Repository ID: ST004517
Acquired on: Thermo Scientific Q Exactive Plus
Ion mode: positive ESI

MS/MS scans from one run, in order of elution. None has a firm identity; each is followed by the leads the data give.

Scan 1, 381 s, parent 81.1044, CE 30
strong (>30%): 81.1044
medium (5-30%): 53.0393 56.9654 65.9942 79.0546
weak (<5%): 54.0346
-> Not annotated.

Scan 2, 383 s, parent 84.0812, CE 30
strong (>30%): 56.0502 [C3H6N+ loss of C2H4] 84.0811 [C5H10N+ precursor]
medium (5-30%): 70.0814
weak (<5%): 57.0343 58.9165 73.0461
-> Tentative composition C5H10N+. (p = 0.77).
Structure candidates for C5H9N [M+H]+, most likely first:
  Pentanenitrile, CCCCC#N: 33%
  2-Methylbutyronitrile, CCC(C)C#N: 4%
  none of these: 63%

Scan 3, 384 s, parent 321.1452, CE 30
strong (>30%): 122.0602 [C7H8NO+] 136.0760 [C8H10NO+] 150.0554 [C8H8NO2+]
medium (5-30%): 164.0707 [C9H10NO2+] 168.0655 [C8H10NO3+] 182.0810 [C9H12NO3+] 321.1456 [C16H21N2O5+ precursor]
weak (<5%): 84.0814 [C5H10N+] 108.0155 137.0792 226.0872 [C14H12NO2+ loss of C2H9NO3]
-> Tentative composition C16H21N2O5+. This spectrum alone may not be enough to confirm it. (p = 0.66)

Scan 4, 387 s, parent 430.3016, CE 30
strong (>30%): 89.0598 [C4H9O2+] 133.0861 385.2436 [C17H37O9+ loss of C2H7N] 430.3026 [C19H44NO9+ precursor]
medium (5-30%): 59.0498 [C3H7O+] 70.0658 73.0289 [C3H5O2+] 86.0967 87.0444 [C4H7O2+] 103.0392 [C4H7O3+] 117.0548 [C5H9O3+] 177.1127 [C8H17O4+] 327.2032 360.3256
-> Tentative composition C19H44NO9+. (p = 0.68).
Structure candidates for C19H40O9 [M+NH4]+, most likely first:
  CC(C)OCCOCCOCCOCCOCCOCCOCCOCCO: 12%
  CCCOCCOCCOCCOCCOCCOCCOCCOCCO: 4%
  none of these: 84%

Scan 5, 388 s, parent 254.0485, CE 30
strong (>30%): 236.0379 [C11H10NO3S+ loss of H2O] 254.0485 [C11H12NO4S+ precursor]
medium (5-30%): 149.0063 [C8H5OS+] 177.0245 190.0325 [C10H8NOS+ loss of CH2O2 + H2O] 194.0278 [C9H8NO2S+ loss of C2H4O2]
weak (<5%): 54.8992 98.9839 150.1849 237.0412
-> C11H12NO4S+; most likely C11H11NO4S as [M+H]+. No structure assigned. (p = 0.74)

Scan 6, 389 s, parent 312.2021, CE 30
strong (>30%): 87.0443 [C4H7O2+] 89.0599 [C4H9O2+] 133.0861 312.2024 [C13H30NO7+ precursor]
medium (5-30%): 59.0499 [C3H7O+] 67.9989 68.0030 103.0756 [C5H11O2+] 107.0705 [C4H11O3+] 131.0705 [C6H11O3+] 175.0966 177.1124 [C8H17O4+] 209.1390 [C9H21O5+] 295.1770
-> C13H30NO7+; most likely C13H26O7 as [M+NH4]+. No structure assigned. (p = 0.79).
Structure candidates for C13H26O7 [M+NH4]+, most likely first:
  COCCOCCOCCOCCOCCC(=O)OC: 29%
  OCCOCCOCCOCCOCCOCC1CO1: 4%
  COCCOCCOCCOCCOCCOCC=O: 4%
  none of these: 63%

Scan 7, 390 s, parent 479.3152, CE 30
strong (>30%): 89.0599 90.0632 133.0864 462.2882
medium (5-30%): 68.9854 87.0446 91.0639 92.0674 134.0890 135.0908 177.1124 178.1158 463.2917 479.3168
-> Mass differences fit NH3 to 462.2882. Small ions: 89.0599 C4H9O2+, 87.0446 C4H7O2+.

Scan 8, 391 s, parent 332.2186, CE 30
strong (>30%): 86.0967 [C5H12N+] 173.1288 [C8H17N2O2+] 201.1236 [C9H17N2O3+]
medium (5-30%): 60.0452 [C2H6NO+] 87.0557 [C3H7N2O+] 98.9847 128.1071 [C7H14NO+] 132.1024 [C6H14NO2+]
weak (<5%): 83.0861 84.0812 [C5H10N+] 91.9909 103.1061 103.8810 332.2194 [C15H30N3O5+ precursor]
-> [M+H]+ of C15H29N3O5; a weak lead is Ser-Ile-Leu, CCC(C)C(NC(=O)C(N)CO)C(=O)NC(CC(C)C)C(=O)O or something close to it. Class: Carboxylic acids and derivatives. (p = 0.51).
Structure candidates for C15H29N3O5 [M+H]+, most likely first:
  Ser-Ile-Ile, CCC(C)C(NC(=O)C(NC(=O)C(N)CO)C(C)CC)C(=O)O: 16%
  Ser-Ile-Leu, CCC(C)C(NC(=O)C(N)CO)C(=O)NC(CC(C)C)C(=O)O: 10%
  Ser-Leu-Leu, CC(C)CC(NC(=O)C(CC(C)C)NC(=O)C(N)CO)C(=O)O: 4%
  Ser-Leu-Ile, CCC(C)C(NC(=O)C(CC(C)C)NC(=O)C(N)CO)C(=O)O: 4%
  none of these: 66%

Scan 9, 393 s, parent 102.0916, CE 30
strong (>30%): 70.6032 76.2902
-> Tentative composition C5H12NO+. A better scan would help confirm this. Some main peaks are unassigned, so the spectrum may be mixed. The spectrum may be mixed.

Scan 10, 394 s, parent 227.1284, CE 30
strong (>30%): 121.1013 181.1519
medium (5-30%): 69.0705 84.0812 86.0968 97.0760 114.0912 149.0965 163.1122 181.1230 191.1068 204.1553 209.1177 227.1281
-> Mass differences fit 2 H2O to 191.1068, CH2O2 to 181.1230, CH2O2 + H2O to 163.1122. Small ions: 163.1122 C11H15O+, 149.0965 C10H13O+, 121.1013 C9H13+, 97.0760 C5H9N2+, 86.0968 C5H12N+, 84.0812 C5H10N+, 69.0705 C5H9+.

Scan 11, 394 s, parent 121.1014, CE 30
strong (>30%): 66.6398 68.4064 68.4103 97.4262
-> The ion is C9H13+. May be an in-source fragment. Some main peaks are unassigned, so the spectrum may be mixed.

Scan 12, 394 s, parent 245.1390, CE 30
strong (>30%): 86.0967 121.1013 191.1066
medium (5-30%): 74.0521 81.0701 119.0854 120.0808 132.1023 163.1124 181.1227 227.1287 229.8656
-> Mass differences fit H2O to 227.1287, 3 H2O to 191.1066, CH2O2 + H2O to 181.1227. Small ions: 121.1013 C9H13+, 120.0808 C8H10N+, 86.0967 C5H12N+, 81.0701 C6H9+.

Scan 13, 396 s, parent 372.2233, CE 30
strong (>30%): 89.0600 [C4H9O2+ (*CCOCCO)] 117.0548 [C5H9O3+] 355.1971 [C15H31O9+ loss of NH3]
medium (5-30%): 59.0499 [C3H7O+] 133.0861 161.0812 [C7H13O4+] 177.1125 [C8H17O4+ (*CCOCCOCCOCCO)] 372.2244 [C15H34NO9+ precursor]
weak (<5%): 73.0290 87.0443 [C4H7O2+] 91.0576 103.0393 249.1338 356.2014
-> Likely COC(=O)COCCOCCOCCOCCOCCOCCO (C15H30O9, [M+NH4]+). (p = 0.72).
Structure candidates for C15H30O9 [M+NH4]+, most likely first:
  COC(=O)COCCOCCOCCOCCOCCOCCO: 72%
  O=C(O)CCOCCOCCOCCOCCOCCOCCO: 5%
  none of these: 23%

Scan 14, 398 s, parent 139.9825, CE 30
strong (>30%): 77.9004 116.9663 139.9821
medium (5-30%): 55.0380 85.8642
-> Likely inorganic or metal-containing ion. (p = 0.65)

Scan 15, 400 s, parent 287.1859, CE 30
strong (>30%): 233.1543 [C15H21O2+ loss of 3 H2O] 243.0893 269.1750 [C15H25O4+ loss of H2O]
medium (5-30%): 81.0705 [C6H9+] 95.0859 [C7H11+] 107.0857 [C8H11+] 129.1301 133.1017 172.0875 [C12H12O+•] 173.1079 179.1069 197.1173 [C11H17O3+ loss of C4H10O2] 244.1101 251.1646 [C15H23O3+ loss of 2 H2O]
-> Tentative composition C15H27O5+. (p = 0.55)

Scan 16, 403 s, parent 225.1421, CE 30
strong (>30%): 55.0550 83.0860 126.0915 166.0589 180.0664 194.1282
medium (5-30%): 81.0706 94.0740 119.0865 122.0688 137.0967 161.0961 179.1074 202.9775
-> Small ions: 83.0860 C6H11+, 81.0706 C6H9+.

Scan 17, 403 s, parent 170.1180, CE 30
strong (>30%): 72.0450 [C3H6NO+ loss of C6H10O] 89.0712 138.0916 [C8H12NO+ loss of CH4O] 170.1182 [C9H16NO2+ precursor]
medium (5-30%): 55.0550 [C4H7+] 69.0704 [C5H9+] 83.0859 [C6H11+ loss of C3H5NO2] 85.0651 [C5H9O+ loss of C4H7NO] 93.0700 [C7H9+ loss of C2H7NO2] 95.0853 [C7H11+ loss of C2H5NO2] 110.0605 [C6H8NO+ loss of C3H8O] 110.0967 [C7H12N+ loss of C2H4O2] 127.1120 [C8H15O+ loss of HNCO] 140.1072 [C8H14NO+ loss of CH2O]
-> Tentative composition C9H16NO2+. (p = 0.50)

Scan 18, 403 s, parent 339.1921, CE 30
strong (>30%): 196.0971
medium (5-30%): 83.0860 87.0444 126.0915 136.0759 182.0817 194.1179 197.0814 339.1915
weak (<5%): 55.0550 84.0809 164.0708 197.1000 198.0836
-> Small ions: 136.0759 C8H10NO+, 126.0915 C7H12NO+, 87.0444 C4H7O2+, 83.0860 C6H11+. Candidate ion formulas, none certain: C17H27N2O5+ (score 0.30, explains 87%).

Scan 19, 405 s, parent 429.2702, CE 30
strong (>30%): 89.0599 [C4H9O2+] 133.0860
medium (5-30%): 59.0499 [C3H7O+] 73.0291 [C3H5O2+] 87.0445 [C4H7O2+] 131.0708 [C6H11O3+] 177.1124 [C8H17O4+] 371.2271 [C16H35O9+ loss of C3H6O] 429.2693 [C19H41O10+ precursor]
weak (<5%): 103.0392 [C4H7O3+] 103.0756 107.0709 117.0548 147.1020
-> C19H41O10+; most likely C19H40O10 as [M+H]+. No structure assigned. Class: Organooxygen compounds. (p = 0.86).
Structure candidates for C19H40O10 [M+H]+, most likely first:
  CC(O)COCCOCCOCCOCCOCCOCCOCCOCCO: 13%
  CC(CO)OCCOCCOCCOCCOCCOCCOCCOCCO (in silico): 6%
  OCCCOCCOCCOCCOCCOCCOCCOCCOCCO (in silico): 4%
  nonaethylene glycol monomethyl ether, COCCOCCOCCOCCOCCOCCOCCOCCOCCO: 4%
  none of these: 73%

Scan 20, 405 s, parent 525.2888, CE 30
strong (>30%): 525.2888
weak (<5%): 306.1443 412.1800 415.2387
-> The ion is C22H46NaO12+. This ion alone may not settle the call.

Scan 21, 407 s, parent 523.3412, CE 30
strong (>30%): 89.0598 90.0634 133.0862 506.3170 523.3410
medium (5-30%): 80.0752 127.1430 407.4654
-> Small ions: 89.0598 C4H9O2+. Candidate ion formulas, none certain: C25H51N2O7S+ (score 0.31, explains 60%).

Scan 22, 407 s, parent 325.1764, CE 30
strong (>30%): 164.0708 [C9H10NO2+] 182.0815 [C9H12NO3+]
medium (5-30%): 55.0550 [C4H7+] 73.0292 [C3H5O2+] 83.0861 [C6H11+] 126.0918 [C7H12NO+] 136.0760 [C8H10NO+]
weak (<5%): 87.0442 89.0602 93.0370 96.1022 133.0865 183.0858 295.0535
-> Tentative composition C16H25N2O5+. This spectrum alone may not be enough to confirm it. (p = 0.69)

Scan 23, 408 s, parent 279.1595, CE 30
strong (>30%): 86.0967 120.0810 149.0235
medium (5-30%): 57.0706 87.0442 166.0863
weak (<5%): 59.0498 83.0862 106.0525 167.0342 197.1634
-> Small ions: 120.0810 C8H10N+, 87.0442 C4H7O2+, 86.0967 C5H12N+, 57.0706 C4H9+.

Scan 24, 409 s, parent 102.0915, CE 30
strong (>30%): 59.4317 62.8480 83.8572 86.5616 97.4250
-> Tentative composition C5H12NO+. A better scan would help confirm this. Some main peaks are unassigned, so the spectrum may be mixed. The spectrum may be mixed.

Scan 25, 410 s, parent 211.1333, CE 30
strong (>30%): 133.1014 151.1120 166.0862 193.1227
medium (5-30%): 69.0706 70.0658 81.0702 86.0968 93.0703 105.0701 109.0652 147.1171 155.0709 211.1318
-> Mass differences fit H2O to 193.1227, C4H8 to 155.0709, C2H4O2 to 151.1120, CH2O2 + H2O to 147.1171. Small ions: 155.0709 C8H11O3+, 151.1120 C10H15O+, 147.1171 C11H15+, 109.0652 C7H9O+, 105.0701 C8H9+, 93.0703 C7H9+, 86.0968 C5H12N+, 81.0702 C6H9+, 69.0706 C5H9+.

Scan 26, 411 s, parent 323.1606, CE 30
strong (>30%): 164.0708 [C9H10NO2+] 182.0814 [C9H12NO3+]
medium (5-30%): 68.0630 124.0759 [C7H10NO+] 136.0758 [C8H10NO+]
weak (<5%): 68.0591 71.0928 114.8934 129.9664 165.0750 183.0861 197.9581 323.1581 [C16H23N2O5+ precursor]
-> Tentative composition C16H23N2O5+. (p = 0.51)

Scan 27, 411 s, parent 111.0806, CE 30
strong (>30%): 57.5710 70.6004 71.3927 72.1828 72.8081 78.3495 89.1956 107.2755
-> Tentative composition C7H11O+. May be an in-source fragment. Some main peaks are unassigned, so the spectrum may be mixed. The spectrum may be mixed.

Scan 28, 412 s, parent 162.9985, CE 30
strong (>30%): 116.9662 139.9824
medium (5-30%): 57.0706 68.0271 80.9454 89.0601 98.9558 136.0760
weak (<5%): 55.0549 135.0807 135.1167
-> Likely inorganic or metal-containing ion. (p = 0.80) The spectrum may be mixed.

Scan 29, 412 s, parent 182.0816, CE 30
strong (>30%): 105.0338 [C7H5O+ loss of C2H7NO2] 136.0759 [C8H10NO+ loss of CH2O2] 164.0709 [C9H10NO2+ loss of H2O]
medium (5-30%): 113.9638 131.9744 139.9816 155.9749 159.9697 177.9568
weak (<5%): 102.9483 137.0799 140.0708 154.9903 165.0746
-> C9H12NO3+; most likely C9H11NO3 as [M+H]+. No structure assigned. (p = 0.87)
